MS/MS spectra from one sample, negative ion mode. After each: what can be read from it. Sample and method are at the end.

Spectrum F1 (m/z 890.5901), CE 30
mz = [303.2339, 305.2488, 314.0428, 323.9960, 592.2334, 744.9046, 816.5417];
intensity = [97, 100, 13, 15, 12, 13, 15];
annotation = ["C20H31O2-", "C20H33O2-", "C12H13NO7P-", "", "", "", ""]
-> A weak lead: PC 40:7, C48H82NO8P, [M+CH3COO]-. Confidence 0.55. tR 9.5 min.

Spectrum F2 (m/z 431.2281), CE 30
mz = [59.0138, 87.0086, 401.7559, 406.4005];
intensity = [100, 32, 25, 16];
annotation = ["C2H3O2-", "C3H3O3-", "", ""]
-> Ion formula probably C21H35O9-. Confidence 0.85. tR 9.5 min.

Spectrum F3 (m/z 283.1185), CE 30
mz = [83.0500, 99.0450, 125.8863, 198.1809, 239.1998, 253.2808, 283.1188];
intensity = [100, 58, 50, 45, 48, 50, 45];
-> Ion formula probably C14H19O6-. This scan alone may not settle the call. The spectrum may be mixed. tR 9.5 min.

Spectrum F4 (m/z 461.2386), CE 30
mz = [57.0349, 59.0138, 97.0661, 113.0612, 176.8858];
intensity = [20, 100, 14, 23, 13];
annotation = ["C3H5O-", "C2H3O2-", "C6H9O-", "C6H9O2-", ""]
-> Ion formula probably C22H37O10-. Confidence 0.57. The spectrum may be mixed. tR 9.5 min.

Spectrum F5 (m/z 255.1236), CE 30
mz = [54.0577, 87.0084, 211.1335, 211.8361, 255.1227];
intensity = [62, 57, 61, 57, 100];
annotation = ["", "C3H3O3-", "C12H19O3- loss of CO2", "", "C13H19O5- (precursor)"]
-> Ion formula probably C13H19O5-. Confidence 0.84. The spectrum may be mixed. tR 9.5 min.
Structure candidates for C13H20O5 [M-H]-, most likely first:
Tricladic acid A, C=C(C(=O)O)C(=CCCCCCC(C)O)C(=O)O 0.09
Tricladic acid B, C=C(C(=O)O)C(=CCCCCC(O)CC)C(=O)O 0.05
Tricladic acid C, C=C(C(=O)O)C(=CCCCCCCCO)C(=O)O 0.03
other 0.83

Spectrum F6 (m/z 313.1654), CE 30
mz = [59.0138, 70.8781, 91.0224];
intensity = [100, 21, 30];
annotation = ["C2H3O2-", "", ""]
-> Ion formula probably C16H25O6-. Confidence 0.54. The spectrum may be mixed. tR 9.5 min.

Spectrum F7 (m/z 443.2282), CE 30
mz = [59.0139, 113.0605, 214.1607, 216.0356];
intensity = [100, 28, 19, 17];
annotation = ["C2H3O2-", "C6H9O2-", "", ""]
-> Ion formula probably C22H35O9-. This ion alone may not settle the call. Confidence 0.87. The spectrum may be mixed. tR 9.5 min.

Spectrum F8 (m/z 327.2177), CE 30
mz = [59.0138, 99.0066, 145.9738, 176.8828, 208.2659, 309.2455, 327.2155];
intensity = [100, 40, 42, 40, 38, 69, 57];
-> Ion formula C18H31O5-; adduct and structure open. This scan alone may not settle the call. The spectrum may be mixed. tR 9.5 min.

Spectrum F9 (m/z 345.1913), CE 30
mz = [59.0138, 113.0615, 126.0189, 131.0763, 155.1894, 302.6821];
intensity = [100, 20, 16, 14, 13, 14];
annotation = ["C2H3O2-", "C6H9O2-", "", "", "", ""]
-> Ion formula probably C17H29O7-. Confidence 0.65. The spectrum may be mixed. tR 9.5 min.

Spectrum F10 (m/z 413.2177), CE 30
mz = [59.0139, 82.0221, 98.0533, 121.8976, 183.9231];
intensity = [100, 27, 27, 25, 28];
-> Ion formula probably C21H33O8-. This scan alone may not settle the call. Some main peaks are unassigned, so the spectrum may be mixed. The spectrum may be mixed. tR 9.5 min.

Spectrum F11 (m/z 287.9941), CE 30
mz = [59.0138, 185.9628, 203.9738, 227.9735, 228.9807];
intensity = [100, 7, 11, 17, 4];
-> Neutral losses: C2H4O2 to 227.9735. Tentative formulas, best first: C8H8N3O5P2- 0.67; C6H11NO8PS- 0.09. If right, neutral C8H9N3O5P2, [M-H]-. Under C8H8N3O5P2-: main product ions: 227.9735 C6H4N3O3P2-, 203.9738 C4H4N3O3P2-, 59.0138 C2H3O2-. tR 9.5 min.

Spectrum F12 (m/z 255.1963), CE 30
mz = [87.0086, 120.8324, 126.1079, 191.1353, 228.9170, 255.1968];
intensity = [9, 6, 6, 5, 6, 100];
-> Ion formula probably C15H27O3-. The spectrum may be mixed. tR 9.5 min.

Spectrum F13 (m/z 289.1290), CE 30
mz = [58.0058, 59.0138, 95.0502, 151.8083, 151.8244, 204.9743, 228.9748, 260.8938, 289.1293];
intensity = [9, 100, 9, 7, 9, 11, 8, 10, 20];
annotation = ["", "C2H3O2-", "C6H7O-", "", "", "", "", "", "C13H21O7- (precursor)"]
-> Ion formula C13H21O7-; adduct and structure open. This scan alone may not settle the call. Confidence 0.95. The spectrum may be mixed. tR 9.5 min.

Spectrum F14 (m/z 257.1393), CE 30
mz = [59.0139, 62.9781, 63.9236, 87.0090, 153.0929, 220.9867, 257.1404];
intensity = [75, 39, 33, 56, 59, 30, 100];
annotation = ["C2H3O2-", "", "", "C3H3O3-", "C9H13O2-", "", "C13H21O5- (precursor)"]
-> Ion formula probably C13H21O5-. Confidence 0.65. The spectrum may be mixed. tR 9.5 min.

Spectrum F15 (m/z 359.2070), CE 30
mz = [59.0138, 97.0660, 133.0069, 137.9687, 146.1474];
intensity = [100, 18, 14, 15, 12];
annotation = ["C2H3O2-", "C6H9O-", "", "", ""]
-> Ion formula probably C18H31O7-. Confidence 0.83. The spectrum may be mixed. tR 9.5 min.

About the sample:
Source: Caenorhabditis elegans
MS platform: Thermo Orbitrap ID-X Tribrid
Preparation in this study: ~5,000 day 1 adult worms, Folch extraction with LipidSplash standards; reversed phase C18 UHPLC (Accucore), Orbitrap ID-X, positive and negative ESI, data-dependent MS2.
Medium: NGM plates with OP50, 51 mM NaCl
Genotype: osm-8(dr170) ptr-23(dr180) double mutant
Method: negative mode lipidomics, C18
Time: day 1 adult
Material: whole worms (day 1 adults)
Dataset: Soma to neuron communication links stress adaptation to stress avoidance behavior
